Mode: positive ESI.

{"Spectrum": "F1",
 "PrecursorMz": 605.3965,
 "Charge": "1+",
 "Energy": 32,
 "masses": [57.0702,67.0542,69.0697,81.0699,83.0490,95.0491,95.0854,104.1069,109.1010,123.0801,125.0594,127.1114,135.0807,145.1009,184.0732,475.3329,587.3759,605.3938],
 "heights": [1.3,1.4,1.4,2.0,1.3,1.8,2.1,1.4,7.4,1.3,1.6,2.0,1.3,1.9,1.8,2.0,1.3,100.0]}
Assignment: C32H58N2NaO5S+; most likely C32H58N2O5S as [M+Na]+. No structure assigned. Another ion of the same compound would help confirm this. Retention 7.1 min.
Peaks:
- 605.3938 = C32H58N2NaO5S+ precursor
- 184.0732 = C10H11NNaO+
- 145.1009 = C11H13+
- 135.0807 = C9H11O+
- 127.1114 = C8H15O+
- 125.0594 = C7H9O2+
- 109.1010 = C8H13+
- 104.1069 = C5H14NO+
- 95.0854 = C7H11+
- 95.0491 = C6H7O+
- 83.0490 = C5H7O+
- 81.0699 = C6H9+
- 69.0697 = C5H9+
- 67.0542 = C5H7+
- 57.0702 = C4H9+

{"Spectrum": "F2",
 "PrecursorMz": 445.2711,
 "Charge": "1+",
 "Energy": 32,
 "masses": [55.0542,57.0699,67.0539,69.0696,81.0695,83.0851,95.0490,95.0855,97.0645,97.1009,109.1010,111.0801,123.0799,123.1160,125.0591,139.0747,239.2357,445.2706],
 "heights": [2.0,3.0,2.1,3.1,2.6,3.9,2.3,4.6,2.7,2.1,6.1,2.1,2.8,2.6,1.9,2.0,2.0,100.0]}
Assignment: Ion formula probably C25H42KO4+. Another ion of the same compound would help confirm this. Retention 7.1 min.
Peaks:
- 445.2706 = C25H42KO4+ precursor
- 239.2357 = C16H31O+
- 139.0747 = C8H11O2+
- 125.0591 = C7H9O2+
- 111.0801 = C7H11O+
- 109.1010 = C8H13+
- 97.1009 = C7H13+
- 97.0645 = C6H9O+
- 95.0855 = C7H11+
- 95.0490 = C6H7O+
- 83.0851 = C6H11+
- 81.0695 = C6H9+
- 69.0696 = C5H9+
- 67.0539 = C5H7+
- 57.0699 = C4H9+
- 55.0542 = C4H7+

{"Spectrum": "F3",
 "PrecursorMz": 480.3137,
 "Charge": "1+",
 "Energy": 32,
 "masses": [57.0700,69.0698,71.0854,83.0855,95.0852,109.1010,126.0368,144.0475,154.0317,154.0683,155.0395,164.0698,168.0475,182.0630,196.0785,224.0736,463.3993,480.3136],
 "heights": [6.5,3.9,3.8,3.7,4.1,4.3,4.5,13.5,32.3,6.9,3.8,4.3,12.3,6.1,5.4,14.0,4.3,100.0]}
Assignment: Candidate ion formulas, none certain: C27H46NO4S+ (96% of fragment height). Under C27H46NO4S+: main product ions: 224.0736 C11H14NO2S+, 196.0785 C10H14NOS+, 182.0630 C9H12NOS+, 168.0475 C8H10NOS+, 164.0698 C9H10NO2+, 154.0683 C8H12NS+, 154.0317 C7H8NOS+, 144.0475 C6H10NOS+, 126.0368 C6H8NS+, 109.1010 C8H13+, 95.0852 C7H11+, 83.0855 C6H11+, 71.0854 C5H11+, 69.0698 C5H9+, 57.0700 C4H9+. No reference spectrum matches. Retention 7.1 min.

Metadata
Organism: Mus musculus
Instrument: Thermo Q Exactive HF hybrid Orbitrap
Run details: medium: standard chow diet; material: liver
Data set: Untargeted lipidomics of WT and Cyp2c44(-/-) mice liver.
